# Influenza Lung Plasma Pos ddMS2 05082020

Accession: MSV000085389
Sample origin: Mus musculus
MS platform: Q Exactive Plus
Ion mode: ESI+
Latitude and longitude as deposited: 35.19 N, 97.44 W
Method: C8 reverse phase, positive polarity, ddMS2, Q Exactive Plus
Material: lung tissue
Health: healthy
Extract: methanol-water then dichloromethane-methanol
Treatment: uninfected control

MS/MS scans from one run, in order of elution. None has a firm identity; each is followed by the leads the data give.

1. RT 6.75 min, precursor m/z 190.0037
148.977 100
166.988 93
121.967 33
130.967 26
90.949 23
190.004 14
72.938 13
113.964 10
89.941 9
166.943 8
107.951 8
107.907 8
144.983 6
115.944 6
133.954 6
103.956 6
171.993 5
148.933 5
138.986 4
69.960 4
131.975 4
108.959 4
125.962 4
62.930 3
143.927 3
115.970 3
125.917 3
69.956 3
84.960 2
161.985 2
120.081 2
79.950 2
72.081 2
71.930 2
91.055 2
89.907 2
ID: Likely inorganic or metal-containing ion. (p = 0.80)

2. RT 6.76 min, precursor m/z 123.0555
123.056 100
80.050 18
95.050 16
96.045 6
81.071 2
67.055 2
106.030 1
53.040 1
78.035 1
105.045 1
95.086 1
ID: Mass differences fit HCN to 96.045, HNCO to 80.050. Tentatively Nicotinamide, NC(=O)c1cccnc1 or a related isomer (C6H6N2O, [M+H]+). (p = 0.67).
Candidates for C6H6N2O [M+H]+, with the chance of each: Nicotinamide, NC(=O)c1cccnc1: 0.41; not listed: 0.59

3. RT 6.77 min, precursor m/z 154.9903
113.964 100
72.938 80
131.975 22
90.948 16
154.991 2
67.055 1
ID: Likely inorganic or metal-containing ion. (p = 0.80)

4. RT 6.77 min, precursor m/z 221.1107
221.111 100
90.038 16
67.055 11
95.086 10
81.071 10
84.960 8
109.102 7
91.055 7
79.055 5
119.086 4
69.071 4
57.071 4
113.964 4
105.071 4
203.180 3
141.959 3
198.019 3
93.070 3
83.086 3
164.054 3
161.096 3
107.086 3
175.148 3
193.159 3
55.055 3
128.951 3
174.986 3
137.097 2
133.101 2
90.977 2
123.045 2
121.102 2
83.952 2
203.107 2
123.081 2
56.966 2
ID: Peaks explained: 109.102 C8H13+, 95.086 C7H11+, 91.055 C7H7+, 90.038 C3H8NS+, 81.071 C6H9+, 67.055 C5H7+. Likely Xylazine, Cc1cccc(C)c1NC1=NCCCS1 (C12H16N2S, [M+H]+). (p = 0.89).
Candidates for C12H16N2S [M+H]+, with the chance of each: Xylazine, Cc1cccc(C)c1NC1=NCCCS1: 0.89; not listed: 0.11

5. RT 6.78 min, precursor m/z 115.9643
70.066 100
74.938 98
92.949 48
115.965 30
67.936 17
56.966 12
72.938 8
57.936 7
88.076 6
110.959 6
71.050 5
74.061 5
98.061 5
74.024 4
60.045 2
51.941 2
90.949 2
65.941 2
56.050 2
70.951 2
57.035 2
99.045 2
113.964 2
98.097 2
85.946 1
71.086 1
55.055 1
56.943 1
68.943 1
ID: Probably not a sample metabolite as such: nickel adduct ion, NiC2H4NO+. (p = 0.82)

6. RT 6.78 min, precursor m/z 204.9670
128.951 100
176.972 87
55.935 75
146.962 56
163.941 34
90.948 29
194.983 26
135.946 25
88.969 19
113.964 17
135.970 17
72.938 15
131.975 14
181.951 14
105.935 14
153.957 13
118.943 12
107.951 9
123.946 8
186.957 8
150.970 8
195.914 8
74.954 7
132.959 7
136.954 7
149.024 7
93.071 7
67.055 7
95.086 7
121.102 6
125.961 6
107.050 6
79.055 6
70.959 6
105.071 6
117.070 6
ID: Likely inorganic or metal-containing ion. (p = 0.80)

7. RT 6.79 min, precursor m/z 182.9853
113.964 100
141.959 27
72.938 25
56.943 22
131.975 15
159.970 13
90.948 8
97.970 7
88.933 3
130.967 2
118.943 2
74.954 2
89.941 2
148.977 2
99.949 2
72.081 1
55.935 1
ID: Likely inorganic or metal-containing ion. (p = 0.80)

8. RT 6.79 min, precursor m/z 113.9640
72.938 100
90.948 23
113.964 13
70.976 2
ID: Probably not a sample metabolite as such: iron adduct ion, FeC2H4NO+. This scan alone may not settle the call. (p = 0.94)

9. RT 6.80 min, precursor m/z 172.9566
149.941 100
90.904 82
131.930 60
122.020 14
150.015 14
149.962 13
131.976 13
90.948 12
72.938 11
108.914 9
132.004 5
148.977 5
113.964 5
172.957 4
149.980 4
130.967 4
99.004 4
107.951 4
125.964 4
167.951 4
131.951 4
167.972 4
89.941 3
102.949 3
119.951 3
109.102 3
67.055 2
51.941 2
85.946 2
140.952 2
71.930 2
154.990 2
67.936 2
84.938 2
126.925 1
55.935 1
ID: Likely inorganic or metal-containing ion. (p = 0.80)

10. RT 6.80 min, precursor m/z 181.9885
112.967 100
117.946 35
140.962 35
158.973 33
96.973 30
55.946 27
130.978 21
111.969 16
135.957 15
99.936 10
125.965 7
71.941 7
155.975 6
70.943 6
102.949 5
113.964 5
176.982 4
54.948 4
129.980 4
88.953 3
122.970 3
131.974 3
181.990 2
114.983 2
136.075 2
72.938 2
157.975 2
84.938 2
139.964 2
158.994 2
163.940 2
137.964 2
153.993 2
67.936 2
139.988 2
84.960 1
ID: Likely inorganic or metal-containing ion. (p = 0.80)

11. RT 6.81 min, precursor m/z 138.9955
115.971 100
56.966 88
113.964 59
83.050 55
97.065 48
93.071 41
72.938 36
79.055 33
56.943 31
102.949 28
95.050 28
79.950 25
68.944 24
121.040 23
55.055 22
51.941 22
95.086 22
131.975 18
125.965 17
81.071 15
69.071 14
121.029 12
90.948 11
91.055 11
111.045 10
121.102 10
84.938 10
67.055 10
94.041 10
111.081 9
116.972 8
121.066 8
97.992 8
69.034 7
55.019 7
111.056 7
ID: Likely inorganic or metal-containing ion. This scan alone may not settle the call. (p = 0.78)

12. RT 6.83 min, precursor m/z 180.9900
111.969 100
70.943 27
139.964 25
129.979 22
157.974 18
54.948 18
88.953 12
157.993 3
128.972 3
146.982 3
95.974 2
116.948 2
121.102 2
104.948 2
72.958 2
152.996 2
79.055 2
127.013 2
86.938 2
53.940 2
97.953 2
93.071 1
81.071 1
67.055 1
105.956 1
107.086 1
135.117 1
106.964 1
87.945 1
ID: Likely inorganic or metal-containing ion. (p = 0.80)

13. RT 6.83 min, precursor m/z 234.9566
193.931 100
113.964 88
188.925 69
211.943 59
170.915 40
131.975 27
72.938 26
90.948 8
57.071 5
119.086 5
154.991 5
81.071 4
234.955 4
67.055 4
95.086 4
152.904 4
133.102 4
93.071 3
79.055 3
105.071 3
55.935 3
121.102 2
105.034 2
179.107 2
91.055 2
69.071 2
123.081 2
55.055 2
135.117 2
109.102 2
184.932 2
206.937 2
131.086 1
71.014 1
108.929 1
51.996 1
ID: Likely inorganic or metal-containing ion. (p = 0.80)

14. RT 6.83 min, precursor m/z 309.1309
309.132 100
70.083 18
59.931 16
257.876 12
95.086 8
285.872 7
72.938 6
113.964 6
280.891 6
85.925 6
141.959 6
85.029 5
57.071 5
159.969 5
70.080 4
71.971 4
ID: Low-mass fragments fit 95.086 C7H11+, 85.029 C4H5O2+.

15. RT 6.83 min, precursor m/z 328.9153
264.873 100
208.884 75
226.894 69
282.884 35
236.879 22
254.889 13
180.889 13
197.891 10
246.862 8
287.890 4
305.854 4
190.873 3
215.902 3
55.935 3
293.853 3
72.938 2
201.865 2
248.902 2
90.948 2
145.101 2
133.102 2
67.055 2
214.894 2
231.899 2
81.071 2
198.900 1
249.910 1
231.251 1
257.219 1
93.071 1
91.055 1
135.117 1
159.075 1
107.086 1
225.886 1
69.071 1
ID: Likely inorganic or metal-containing ion. (p = 0.80)

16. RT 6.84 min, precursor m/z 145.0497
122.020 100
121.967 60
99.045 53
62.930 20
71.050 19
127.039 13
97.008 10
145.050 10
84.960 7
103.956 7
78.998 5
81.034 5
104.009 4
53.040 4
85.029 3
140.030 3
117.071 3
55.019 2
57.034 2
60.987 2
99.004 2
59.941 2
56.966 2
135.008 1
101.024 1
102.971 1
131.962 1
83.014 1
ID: Mass differences fit H2O to 127.039, CH2O2 to 99.045, C2H2O3 to 71.050. The ion is C6H9O4+. Much of the strong signal is not assigned to this ion.
